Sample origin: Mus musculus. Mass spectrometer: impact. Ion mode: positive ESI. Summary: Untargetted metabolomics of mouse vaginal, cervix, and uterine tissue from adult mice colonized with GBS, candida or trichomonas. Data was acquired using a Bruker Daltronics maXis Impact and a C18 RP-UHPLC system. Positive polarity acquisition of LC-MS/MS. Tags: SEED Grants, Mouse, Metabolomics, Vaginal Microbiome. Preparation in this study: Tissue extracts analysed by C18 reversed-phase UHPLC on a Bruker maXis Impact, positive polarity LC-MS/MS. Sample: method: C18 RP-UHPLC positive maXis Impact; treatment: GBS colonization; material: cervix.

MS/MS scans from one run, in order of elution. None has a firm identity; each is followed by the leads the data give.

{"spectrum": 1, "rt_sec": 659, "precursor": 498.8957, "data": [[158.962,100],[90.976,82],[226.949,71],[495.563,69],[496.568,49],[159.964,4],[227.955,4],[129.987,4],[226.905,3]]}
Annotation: Likely inorganic or metal-containing ion.

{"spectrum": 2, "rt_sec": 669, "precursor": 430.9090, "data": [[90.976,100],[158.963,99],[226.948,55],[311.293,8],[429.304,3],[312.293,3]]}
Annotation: Likely inorganic or metal-containing ion.

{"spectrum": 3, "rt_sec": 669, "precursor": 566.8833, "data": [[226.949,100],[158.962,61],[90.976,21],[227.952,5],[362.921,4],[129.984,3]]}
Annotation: Probably not a sample metabolite as such: salt cluster ion, C8O8F12Na5+.

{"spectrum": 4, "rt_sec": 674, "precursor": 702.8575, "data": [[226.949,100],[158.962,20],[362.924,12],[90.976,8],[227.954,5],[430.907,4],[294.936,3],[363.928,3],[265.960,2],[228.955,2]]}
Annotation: Probably not a sample metabolite as such: salt cluster ion, C7H14O21P2Na9+.

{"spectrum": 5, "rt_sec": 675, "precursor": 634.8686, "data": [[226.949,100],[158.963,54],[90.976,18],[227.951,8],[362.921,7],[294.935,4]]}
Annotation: Likely inorganic or metal-containing ion.

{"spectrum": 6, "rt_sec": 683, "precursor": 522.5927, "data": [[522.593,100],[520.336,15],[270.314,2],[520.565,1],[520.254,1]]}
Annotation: Likely inorganic or metal-containing ion. A better scan would help confirm this.

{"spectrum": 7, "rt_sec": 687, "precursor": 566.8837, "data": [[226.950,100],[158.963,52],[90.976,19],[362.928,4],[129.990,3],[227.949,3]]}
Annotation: Likely inorganic or metal-containing ion.

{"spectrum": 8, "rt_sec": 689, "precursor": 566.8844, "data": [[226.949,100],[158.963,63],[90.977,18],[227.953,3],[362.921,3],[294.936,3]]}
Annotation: Likely inorganic or metal-containing ion.

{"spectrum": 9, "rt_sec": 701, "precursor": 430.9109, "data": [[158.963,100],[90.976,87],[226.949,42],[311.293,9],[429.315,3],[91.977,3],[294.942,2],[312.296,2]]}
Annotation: Likely inorganic or metal-containing ion.

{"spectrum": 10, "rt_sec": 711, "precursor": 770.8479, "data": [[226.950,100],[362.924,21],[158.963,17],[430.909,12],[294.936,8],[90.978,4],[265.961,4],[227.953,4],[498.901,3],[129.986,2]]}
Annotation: Probably not a sample metabolite as such: salt cluster ion, C11H7O18F6Na10+. A better scan would help confirm this.

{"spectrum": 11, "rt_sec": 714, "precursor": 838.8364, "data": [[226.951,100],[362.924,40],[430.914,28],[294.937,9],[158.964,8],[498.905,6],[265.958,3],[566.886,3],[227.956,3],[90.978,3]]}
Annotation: Probably not a sample metabolite as such: salt cluster ion, C12H8O20F6Na11+.

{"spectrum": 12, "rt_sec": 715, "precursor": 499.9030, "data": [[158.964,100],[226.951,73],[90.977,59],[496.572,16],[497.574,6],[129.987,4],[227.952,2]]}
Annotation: Likely inorganic or metal-containing ion.

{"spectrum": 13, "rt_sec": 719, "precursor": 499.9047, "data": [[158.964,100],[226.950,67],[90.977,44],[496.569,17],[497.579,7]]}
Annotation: Likely inorganic or metal-containing ion.

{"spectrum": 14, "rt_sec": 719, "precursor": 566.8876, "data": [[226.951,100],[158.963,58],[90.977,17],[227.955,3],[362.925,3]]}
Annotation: Likely inorganic or metal-containing ion.

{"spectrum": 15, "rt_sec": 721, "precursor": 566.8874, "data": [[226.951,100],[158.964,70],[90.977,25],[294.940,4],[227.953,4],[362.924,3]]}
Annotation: Likely inorganic or metal-containing ion.

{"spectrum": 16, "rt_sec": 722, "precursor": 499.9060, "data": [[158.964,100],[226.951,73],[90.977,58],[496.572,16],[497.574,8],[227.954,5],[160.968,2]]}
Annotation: Likely inorganic or metal-containing ion.

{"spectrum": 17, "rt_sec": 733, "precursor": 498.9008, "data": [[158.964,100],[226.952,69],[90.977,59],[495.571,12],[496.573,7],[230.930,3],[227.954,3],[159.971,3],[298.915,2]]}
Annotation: Probably not a sample metabolite as such: salt cluster ion, C7H3O10F6Na6+.

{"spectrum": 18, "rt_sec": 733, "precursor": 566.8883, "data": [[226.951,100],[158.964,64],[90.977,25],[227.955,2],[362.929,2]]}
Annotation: Likely inorganic or metal-containing ion.

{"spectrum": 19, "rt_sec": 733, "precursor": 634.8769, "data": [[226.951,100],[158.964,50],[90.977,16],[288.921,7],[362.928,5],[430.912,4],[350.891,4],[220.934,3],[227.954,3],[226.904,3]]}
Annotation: Likely inorganic or metal-containing ion.

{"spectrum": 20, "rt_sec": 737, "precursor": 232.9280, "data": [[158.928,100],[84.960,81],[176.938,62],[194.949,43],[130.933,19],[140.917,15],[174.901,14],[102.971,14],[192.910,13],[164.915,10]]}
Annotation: Likely inorganic or metal-containing ion.

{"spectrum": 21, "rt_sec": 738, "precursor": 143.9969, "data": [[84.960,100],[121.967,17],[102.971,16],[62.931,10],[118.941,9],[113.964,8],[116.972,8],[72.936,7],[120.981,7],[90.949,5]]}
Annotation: Likely inorganic or metal-containing ion.

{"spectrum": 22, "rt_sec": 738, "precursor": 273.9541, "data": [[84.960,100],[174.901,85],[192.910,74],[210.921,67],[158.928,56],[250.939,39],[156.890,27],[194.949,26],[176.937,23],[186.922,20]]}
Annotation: Likely inorganic or metal-containing ion.

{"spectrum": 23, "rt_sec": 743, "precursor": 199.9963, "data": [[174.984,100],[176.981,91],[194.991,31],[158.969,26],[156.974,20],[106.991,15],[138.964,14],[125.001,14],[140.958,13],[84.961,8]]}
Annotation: Likely inorganic or metal-containing ion.

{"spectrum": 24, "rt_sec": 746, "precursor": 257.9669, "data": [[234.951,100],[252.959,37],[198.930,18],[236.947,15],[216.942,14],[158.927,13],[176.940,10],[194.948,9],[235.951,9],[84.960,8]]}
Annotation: Likely inorganic or metal-containing ion.

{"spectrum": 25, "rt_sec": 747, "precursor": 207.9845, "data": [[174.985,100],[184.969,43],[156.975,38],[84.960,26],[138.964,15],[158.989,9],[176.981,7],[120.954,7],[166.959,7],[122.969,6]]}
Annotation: Likely inorganic or metal-containing ion.

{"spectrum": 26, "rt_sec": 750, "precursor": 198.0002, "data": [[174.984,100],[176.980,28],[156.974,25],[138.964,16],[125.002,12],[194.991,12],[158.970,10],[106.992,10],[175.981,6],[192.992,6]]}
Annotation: Likely inorganic or metal-containing ion.
